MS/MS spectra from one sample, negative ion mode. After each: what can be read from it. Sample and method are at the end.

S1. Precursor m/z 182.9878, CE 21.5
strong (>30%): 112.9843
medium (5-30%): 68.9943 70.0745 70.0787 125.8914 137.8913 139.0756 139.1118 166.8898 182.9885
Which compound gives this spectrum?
Likely inorganic or metal-containing ion. This scan alone may not settle the call. The spectrum may be mixed. Retention 861 s.

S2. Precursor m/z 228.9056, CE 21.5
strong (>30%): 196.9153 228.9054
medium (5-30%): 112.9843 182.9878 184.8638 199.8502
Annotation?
Likely inorganic or metal-containing ion. Retention 861 s.

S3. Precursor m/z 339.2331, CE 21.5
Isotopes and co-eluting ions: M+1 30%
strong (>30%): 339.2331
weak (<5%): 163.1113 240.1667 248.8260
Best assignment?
Ion formula probably C23H31O2-. Retention 862 s.

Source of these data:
Source: Solanum lycopersicum
Instrument: Thermo Q Exactive Plus Orbitrap
Run details: method: C30 reversed phase, negative mode; treatment: control (no waterlogging); extract: isopropanol/chloroform/methanol lipid extraction; material: roots; strain: Moneymaker
Study: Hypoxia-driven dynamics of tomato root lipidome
